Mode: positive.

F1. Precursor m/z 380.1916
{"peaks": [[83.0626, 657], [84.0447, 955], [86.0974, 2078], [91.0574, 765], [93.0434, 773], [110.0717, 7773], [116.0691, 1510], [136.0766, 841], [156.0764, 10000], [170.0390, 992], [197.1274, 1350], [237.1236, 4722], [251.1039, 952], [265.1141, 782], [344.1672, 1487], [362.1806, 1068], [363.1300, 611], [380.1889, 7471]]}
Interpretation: Precursor loses H2O to 362.1806. Small ions: 136.0766 C8H10NO+, 86.0974 C5H12N+, 84.0447 C4H6NO+. Commonly read as 86.0974 (leucine or isoleucine immonium), though other structures fit. Retention time: 2.2 min.

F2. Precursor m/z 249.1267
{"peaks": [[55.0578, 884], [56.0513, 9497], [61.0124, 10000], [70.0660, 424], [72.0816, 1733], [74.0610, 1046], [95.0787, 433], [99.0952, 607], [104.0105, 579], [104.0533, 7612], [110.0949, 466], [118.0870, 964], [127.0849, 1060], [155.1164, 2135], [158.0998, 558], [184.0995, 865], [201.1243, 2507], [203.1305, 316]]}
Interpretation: The ion is C10H21N2O3S+. This scan alone may not settle the call. Some main peaks are unassigned, so the spectrum may be mixed. Retention time: 2.3 min.

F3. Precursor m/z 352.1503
{"peaks": [[82.0359, 749], [84.0453, 1415, "C4H6NO+"], [103.0572, 1841], [108.0490, 1146], [120.0801, 10000, "C8H10N+"], [130.0461, 1508], [132.0791, 1140], [148.0584, 939], [170.0434, 2012], [177.1022, 2273, "C10H13N2O+ loss of C6H9NO5"], [187.0740, 1055, "C10H9N3O+•"], [195.1173, 1155, "C15H15+ loss of CH7N3O6"], [205.0862, 4341, "C12H13O3+ loss of C4H9N3O3"], [222.1265, 4648, "C13H18O3+•"], [267.1342, 1801, "C13H19N2O4+ loss of C3H3NO2"], [268.1352, 9609], [298.1424, 2949], [316.1512, 1176]]}
Interpretation: Ion formula probably C16H22N3O6+. (p = 0.62). Retention time: 2.3 min.
Structure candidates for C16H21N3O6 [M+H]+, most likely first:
  Phe-Gly-Glu, NC(Cc1ccccc1)C(=O)NCC(=O)NC(CCC(=O)O)C(=O)O: 29%
  Phe-Glu-Gly, NC(Cc1ccccc1)C(=O)NC(CCC(=O)O)C(=O)NCC(=O)O: 5%
  Gly-Phe-Glu, NCC(=O)NC(Cc1ccccc1)C(=O)NC(CCC(=O)O)C(=O)O: 4%
  something else: 62%

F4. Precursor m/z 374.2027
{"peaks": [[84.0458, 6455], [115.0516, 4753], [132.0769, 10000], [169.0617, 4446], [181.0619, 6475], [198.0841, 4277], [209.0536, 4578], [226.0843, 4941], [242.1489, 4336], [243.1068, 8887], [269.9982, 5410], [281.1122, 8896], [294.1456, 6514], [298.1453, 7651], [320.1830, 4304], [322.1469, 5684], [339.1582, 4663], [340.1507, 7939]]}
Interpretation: Small ions: 84.0458 C4H6NO+. Commonly read as 84.0458 (glutamate or glutamine fragment), though other structures fit. Retention time: 2.3 min.

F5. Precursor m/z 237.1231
{"peaks": [[55.0586, 1008], [80.0458, 781], [84.0841, 1689], [91.0566, 925], [118.0678, 1054], [120.0810, 2019, "C8H10N+ loss of C4H7NO3"], [123.0567, 861, "C6H7N2O+ loss of C6H10O2"], [132.0779, 2229], [133.0900, 1119, "C9H11N+•"], [143.0683, 1625], [146.9644, 941], [148.1125, 10000, "C10H14N+ loss of C2H3NO3"], [149.0243, 1421, "C8H5O3+ loss of C4H12N2"], [158.0893, 732], [158.0993, 732], [163.0382, 1362, "C9H7O3+ loss of C3H10N2"], [175.1189, 2568], [237.1225, 1792, "C12H17N2O3+ precursor"]]}
Interpretation: C12H17N2O3+; most likely C12H16N2O3 as [M+H]+. No structure assigned. (p = 0.84). Retention time: 2.3 min.

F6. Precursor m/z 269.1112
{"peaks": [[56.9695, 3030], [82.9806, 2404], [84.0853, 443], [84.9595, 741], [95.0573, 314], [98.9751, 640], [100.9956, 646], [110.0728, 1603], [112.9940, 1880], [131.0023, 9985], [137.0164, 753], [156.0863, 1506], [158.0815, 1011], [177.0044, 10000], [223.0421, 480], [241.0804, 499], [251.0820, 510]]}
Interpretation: Ion formula probably C10H18N2NaO5+. Another ion of the same compound would help confirm this. Some main peaks are unassigned, so the spectrum may be mixed. Retention time: 2.3 min.

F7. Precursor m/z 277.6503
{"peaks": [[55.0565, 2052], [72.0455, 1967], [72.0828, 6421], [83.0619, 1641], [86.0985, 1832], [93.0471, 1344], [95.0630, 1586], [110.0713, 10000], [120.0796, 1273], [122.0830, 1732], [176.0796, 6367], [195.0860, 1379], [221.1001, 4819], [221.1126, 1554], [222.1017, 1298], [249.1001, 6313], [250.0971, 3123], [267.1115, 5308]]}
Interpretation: Small ions: 72.0455 C3H6NO+. Retention time: 2.3 min.

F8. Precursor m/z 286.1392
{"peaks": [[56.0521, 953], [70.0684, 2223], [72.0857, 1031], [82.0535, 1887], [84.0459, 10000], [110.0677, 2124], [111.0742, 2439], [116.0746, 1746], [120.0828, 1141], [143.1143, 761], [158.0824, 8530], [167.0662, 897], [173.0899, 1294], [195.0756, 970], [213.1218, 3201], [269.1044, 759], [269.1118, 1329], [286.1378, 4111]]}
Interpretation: The ion is C12H20N3O5+. This scan alone may not settle the call. Retention time: 2.3 min.

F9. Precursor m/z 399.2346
{"peaks": [[70.0667, 654], [84.0464, 425], [86.0983, 800], [112.0890, 388], [116.0704, 484, "C5H10NO2+"], [120.0806, 564, "C8H10N+"], [129.0681, 651], [158.0918, 1783, "C6H12N3O2+"], [175.1182, 1482, "C6H15N4O2+"], [197.1272, 2153, "C8H15N5O+•"], [264.1227, 488, "C14H18NO4+ loss of C3H13N5O"], [311.2054, 662, "C10H27N6O5+ loss of C7H4"], [315.1265, 884], [315.1421, 1559, "C11H19N6O5+ loss of C6H12"], [340.2396, 431], [363.1573, 776], [382.2182, 1044], [399.2373, 10000, "C17H31N6O5+ precursor"]]}
Interpretation: [M+H]+ of C17H30N6O5; a weak lead is Pyroglutamylisoleucylarginine, CCC(C)C(NC(=O)C1CCC(=O)N1)C(=O)NC(CCCN=C(N)N)C(=O)O or something close to it. (p = 0.60). Retention time: 2.3 min.
Structure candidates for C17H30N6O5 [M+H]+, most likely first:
  Pyroglutamylisoleucylarginine, CCC(C)C(NC(=O)C1CCC(=O)N1)C(=O)NC(CCCN=C(N)N)C(=O)O: 18%
  CC(C)CC(NC(=O)C1CCC(=O)N1)C(=O)NC(CCCN=C(N)N)C(=O)O: 9%
  something else: 73%

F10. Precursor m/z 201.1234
{"peaks": [[58.0308, 934], [60.0469, 6543], [69.0698, 2183, "C5H9+ loss of C4H8N2O3"], [70.0303, 1026], [72.0440, 892, "C3H6NO+ loss of C6H11NO2"], [81.0319, 2207], [81.0710, 1104, "C6H9+ loss of C3H8N2O3"], [85.0400, 2507, "C3H5N2O+ loss of C6H12O2"], [86.0967, 10000, "C5H12N+ loss of C4H5NO3"], [96.0290, 858], [100.9283, 1407], [109.0264, 4004], [113.0346, 931, "C4H5N2O2+ loss of C5H12O"], [114.0422, 1309], [123.0530, 874], [153.1011, 3467], [173.1283, 4839, "C8H17N2O2+ loss of CO"], [201.1236, 1986, "C9H17N2O3+ precursor"]]}
Interpretation: Ion formula probably C9H17N2O3+. Class: Carboxylic acids and derivatives. May be an in-source fragment. (p = 0.81). Retention time: 2.3 min.

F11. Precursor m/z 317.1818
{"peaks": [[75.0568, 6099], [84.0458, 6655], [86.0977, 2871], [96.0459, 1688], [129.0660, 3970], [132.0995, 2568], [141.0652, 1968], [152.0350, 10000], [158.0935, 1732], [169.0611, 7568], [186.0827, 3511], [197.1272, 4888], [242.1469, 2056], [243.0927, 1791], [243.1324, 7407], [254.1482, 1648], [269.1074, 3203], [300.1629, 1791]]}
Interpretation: Ion formula probably C13H25N4O5+. This spectrum alone may not be enough to confirm it. Retention time: 2.3 min.

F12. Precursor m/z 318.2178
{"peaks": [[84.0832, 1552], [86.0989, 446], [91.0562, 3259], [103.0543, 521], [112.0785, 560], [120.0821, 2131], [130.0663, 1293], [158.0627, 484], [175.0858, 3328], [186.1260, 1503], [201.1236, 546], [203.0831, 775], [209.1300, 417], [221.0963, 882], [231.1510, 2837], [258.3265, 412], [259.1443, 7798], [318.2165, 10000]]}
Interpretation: Precursor loses C3H9N to 259.1443. Small ions: 130.0663 C9H8N+, 120.0821 C8H10N+, 103.0543 C8H7+. Commonly read as 130.0663 (indole methylene), 120.0821 (phenylalanine immonium), though other structures fit. Retention time: 2.3 min.

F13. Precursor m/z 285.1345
{"peaks": [[56.0534, 461], [81.0449, 712, "C4H5N2+"], [82.0530, 1455], [83.0612, 2588, "C4H7N2+"], [93.0455, 1384, "C5H5N2+ loss of C10H12N2O2"], [103.0546, 789, "C8H7+ loss of C7H10N4O2"], [110.0719, 7964, "C5H8N3+ loss of C10H9NO2"], [120.0807, 3484, "C8H10N+ loss of C7H7N3O2"], [130.0651, 645, "C9H8N+ loss of C6H9N3O2"], [133.0604, 497], [142.1205, 607], [166.0599, 1619], [187.0869, 571, "C11H11N2O+ loss of C4H6N2O"], [212.1168, 6118], [257.1380, 2299], [267.1233, 660, "C15H15N4O+ loss of H2O"], [268.1106, 2175], [285.1352, 10000, "C15H17N4O2+ precursor"]]}
Interpretation: [M+H]+ of C15H16N4O2; a weak lead is CYCLO(-HIS-PHE), O=C1NC(Cc2cnc[nH]2)C(=O)NC1Cc1ccccc1 or something close to it. Class: Carboxylic acids and derivatives. (p = 0.69). Retention time: 2.4 min.
Structure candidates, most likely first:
  CYCLO(-HIS-PHE), O=C1NC(Cc2cnc[nH]2)C(=O)NC1Cc1ccccc1 as [M+H]+: 69%
  Phe-his, NC(Cc1ccccc1)C(=O)NC(Cc1cnc[nH]1)C(=O)O as [M+H-H2O]+: 9%
  something else: 22%

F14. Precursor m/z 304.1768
{"peaks": [[70.0677, 367], [91.0558, 1598], [98.0609, 1403, "C5H8NO+"], [103.0550, 418, "C8H7+"], [120.0815, 1427, "C8H10N+ loss of C7H12N4O2"], [130.0658, 852, "C9H8N+ loss of C6H14N4O2"], [144.0790, 355], [170.0980, 1001, "C12H12N+ loss of C3H10N4O2"], [172.0759, 459, "C11H10NO+ loss of C4H12N4O"], [172.1113, 1025, "C12H14N+ loss of C3H8N4O2"], [175.0865, 834, "C10H11N2O+ loss of C5H11N3O"], [200.1079, 2817, "C13H14NO+ loss of C2H8N4O"], [216.1518, 408], [217.1342, 5542, "C13H17N2O+ loss of C2H5N3O"], [244.1457, 737, "C14H18N3O+ loss of CH4N2O"], [245.1285, 10000, "C14H17N2O2+ loss of CH5N3"], [287.1523, 1614, "C15H19N4O2+ loss of NH3"], [304.1796, 4978, "C15H22N5O2+ precursor"]]}
Interpretation: Likely N=C(N)NCCCC1NC(=O)C(Cc2ccccc2)NC1=O or a close isomer (C15H21N5O2, [M+H]+). Class: Carboxylic acids and derivatives. (p = 0.73). Retention time: 2.4 min.
Structure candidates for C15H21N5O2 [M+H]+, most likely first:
  N=C(N)NCCCC1NC(=O)C(Cc2ccccc2)NC1=O: 73%
  something else: 27%

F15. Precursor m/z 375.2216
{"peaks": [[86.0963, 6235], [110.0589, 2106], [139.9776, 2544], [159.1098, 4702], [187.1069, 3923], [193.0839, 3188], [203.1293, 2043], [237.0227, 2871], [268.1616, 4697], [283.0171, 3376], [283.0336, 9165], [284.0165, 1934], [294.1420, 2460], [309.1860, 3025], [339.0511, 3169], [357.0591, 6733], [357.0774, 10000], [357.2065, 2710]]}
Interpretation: Small ions: 86.0963 C5H12N+. Commonly read as 86.0963 (leucine or isoleucine immonium), though other structures fit. Retention time: 2.4 min.

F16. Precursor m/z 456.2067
{"peaks": [[86.0976, 1044, "C5H12N+"], [110.0723, 5127, "C5H8N3+"], [116.0726, 1027], [136.0748, 721], [141.0976, 1284], [182.0916, 9595, "C8H12N3O2+"], [210.0866, 10000, "C9H12N3O3+"], [211.1097, 1085, "C10H15N2O3+"], [228.1302, 933, "C5H18N5O5+"], [229.1542, 3140, "C11H21N2O3+"], [247.1306, 1215, "C10H19N2O5+"], [269.1326, 718], [295.1800, 1504], [309.1277, 1223], [323.1723, 2074], [364.0605, 786], [372.1488, 845], [402.1646, 826, "C15H24N5O8+ loss of C4H6"]]}
Interpretation: Ion formula probably C19H30N5O8+. This spectrum alone may not be enough to confirm it. (p = 0.56). Retention time: 2.4 min.

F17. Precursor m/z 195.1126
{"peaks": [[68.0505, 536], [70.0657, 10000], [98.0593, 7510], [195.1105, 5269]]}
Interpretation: The ion at 98.0593 would be the monomer if this is a proton-bound dimer. Ranked ion formulas (unconfirmed): C10H15N2O2+ (84% of fragment height). Top candidate: [M+H]+ of C10H14N2O2. Under C10H15N2O2+: assigned ions: 98.0593 C5H8NO+, 70.0657 C4H8N+, 68.0505 C4H6N+. Retention time: 2.4 min.

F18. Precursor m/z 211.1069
{"peaks": [[70.0686, 3323], [72.0800, 1555, "C4H10N+ loss of C6H5NO3"], [72.0858, 1686], [77.0376, 2145, "C6H5+ loss of C4H10N2O3"], [78.0438, 2428], [84.0449, 2659, "C4H6NO+ loss of C6H9NO2"], [86.0986, 1133], [91.0548, 3352, "C7H7+ loss of C3H8N2O3"], [105.0457, 1252, "C6H5N2+ loss of C4H10O3"], [113.1078, 3247, "C6H13N2+ loss of C4H2O3"], [120.0775, 1339], [123.0474, 1525], [133.0397, 1409, "C7H5N2O+ loss of C3H10O2"], [147.0867, 2778], [161.0703, 1163, "C9H9N2O+ loss of CH6O2"], [166.0625, 1180, "C9H10O3+•"], [167.0711, 10000, "C9H11O3+ loss of CH4N2"], [181.0882, 1849]]}
Interpretation: Ion formula probably C10H15N2O3+. May be an in-source fragment. (p = 0.58). Retention time: 2.4 min.

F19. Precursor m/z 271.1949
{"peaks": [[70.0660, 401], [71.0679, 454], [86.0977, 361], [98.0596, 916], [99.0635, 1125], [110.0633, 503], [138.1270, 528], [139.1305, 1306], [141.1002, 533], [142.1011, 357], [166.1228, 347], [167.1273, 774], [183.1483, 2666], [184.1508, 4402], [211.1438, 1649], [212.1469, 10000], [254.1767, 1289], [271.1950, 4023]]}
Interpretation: The ion is C12H24N5O2+. The selected precursor is its M+1 isotope peak. Retention time: 2.4 min.

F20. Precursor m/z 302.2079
{"peaks": [[55.0574, 1364], [69.0725, 1172], [70.0675, 430], [72.0828, 6265], [86.0975, 10000, "C5H12N+"], [185.1645, 5156, "C10H21N2O+ loss of C4H7NO3"], [189.1218, 649], [203.1390, 1238, "C9H19N2O3+ loss of C5H9NO"], [213.1586, 1587, "C11H21N2O2+ loss of C3H7NO2"]]}
Interpretation: C14H28N3O4+; most likely C14H27N3O4 as [M+H]+. No structure assigned. This scan alone may not settle the call. (p = 0.82). Retention time: 2.4 min.
Structure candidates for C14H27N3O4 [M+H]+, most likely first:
  CC(=O)NC(CC(C)C)C(=O)NC(CCCCN)C(=O)O: 9%
  CCC(C)C(NC(C)=O)C(=O)NC(CCCCN)C(=O)O (in silico): 3%
  something else: 88%

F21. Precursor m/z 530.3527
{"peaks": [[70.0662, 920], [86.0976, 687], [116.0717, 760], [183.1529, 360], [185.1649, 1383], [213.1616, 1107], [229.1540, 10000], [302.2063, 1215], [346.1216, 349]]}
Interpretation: Small ions: 116.0717 C5H10NO2+, 86.0976 C5H12N+, 70.0662 C4H8N+. Retention time: 2.4 min.

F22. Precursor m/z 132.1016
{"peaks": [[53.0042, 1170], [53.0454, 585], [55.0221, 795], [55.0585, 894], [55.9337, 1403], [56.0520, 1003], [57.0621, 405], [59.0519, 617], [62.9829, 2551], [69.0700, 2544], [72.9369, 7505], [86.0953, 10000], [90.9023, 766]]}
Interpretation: The ion is C6H14NO2+. Some main peaks are unassigned, so the spectrum may be mixed. Retention time: 2.4 min.

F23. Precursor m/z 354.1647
{"peaks": [[60.0470, 546], [93.0678, 510], [103.0533, 2053, "C8H7+"], [120.0814, 10000, "C8H10N+"], [125.0718, 1331, "C6H9N2O+"], [137.0777, 516], [144.0816, 529, "C10H10N+"], [162.0925, 2460, "C10H12NO+ loss of C6H12N2O5"], [171.0759, 1147, "C7H11N2O3+ loss of C9H13NO3"], [172.0726, 462, "C6H10N3O3+ loss of C10H14O3"], [189.0855, 1515], [207.0986, 2720, "C7H15N2O5+ loss of C9H9NO"], [207.1135, 1896, "C11H15N2O2+ loss of C5H9NO4"], [235.1034, 1013], [253.1519, 771], [292.2055, 452], [318.1539, 1886], [336.1081, 485]]}
Interpretation: C16H24N3O6+; most likely C16H23N3O6 as [M+H]+. No structure assigned. (p = 0.81). Retention time: 2.5 min.
Structure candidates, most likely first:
  Phe-Ser-Thr, CC(O)C(NC(=O)C(CO)NC(=O)C(N)Cc1ccccc1)C(=O)O as [M+H]+: 19%
  Ser-Phe-Thr, CC(O)C(NC(=O)C(Cc1ccccc1)NC(=O)C(N)CO)C(=O)O as [M+H]+: 7%
  Phe-Thr-Ser, CC(O)C(NC(=O)C(N)Cc1ccccc1)C(=O)NC(CO)C(=O)O as [M+H]+: 5%
  CC(=O)NC(Cc1ccccc1)C(=O)NC(CCC(=O)O)C(=O)O as [M+NH4]+: 5%
  NC(Cc1ccccc1)C(=O)NC(CO)C(=O)NC(CCO)C(=O)O as [M+H]+ (in silico): 5%
  something else: 59%

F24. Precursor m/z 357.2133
{"peaks": [[70.0655, 1615, "C4H8N+"], [83.0599, 425, "C4H7N2+"], [84.0443, 2073, "C4H6NO+"], [86.0974, 10000, "C5H12N+"], [116.0693, 1696], [124.0384, 681], [129.0673, 573], [131.0043, 494], [131.1164, 4624], [191.0268, 746], [208.0952, 2747, "C9H12N4O2+•"], [214.1546, 421, "C10H20N3O2+ loss of C6H9NO3"], [225.1189, 3013, "C6H17N4O5+ loss of C10H12"], [226.1052, 487], [226.1205, 1353], [227.1095, 651], [237.1131, 554, "C13H17O4+ loss of C3H12N4O"], [242.1483, 6743]]}
Interpretation: [M+H]+ of C16H28N4O5; a weak lead is Ile-Gln-Pro, CCC(C)C(N)C(=O)NC(CCC(N)=O)C(=O)N1CCCC1C(=O)O or something close to it. Class: Carboxylic acids and derivatives. (p = 0.50). Retention time: 2.5 min.

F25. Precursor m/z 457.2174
{"peaks": [[69.0718, 369], [70.0667, 740], [86.0974, 1343, "C5H12N+"], [116.0717, 2184, "C5H10NO2+"], [164.1065, 2111, "C10H14NO+"], [196.1304, 597], [212.1267, 994], [229.1547, 8730, "C11H21N2O3+"], [230.1367, 2886], [260.0893, 1483, "C11H16O7+•"], [295.1775, 397], [308.1078, 482], [373.1740, 10000], [393.1868, 529, "C16H29N2O9+ loss of C5H4"], [403.1869, 1943, "C21H27N2O6+ loss of 3 H2O"], [421.1953, 5566, "C21H29N2O7+ loss of 2 H2O"], [439.2034, 2664], [457.2187, 456, "C21H33N2O9+ precursor"]]}
Interpretation: Ion formula probably C21H33N2O9+. (p = 0.53). Retention time: 2.5 min.

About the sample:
Source given for the study: vinegar
MS platform: Agilent 5977B,  TripleTOF5600
This injection: material: commercial vinegar
Study: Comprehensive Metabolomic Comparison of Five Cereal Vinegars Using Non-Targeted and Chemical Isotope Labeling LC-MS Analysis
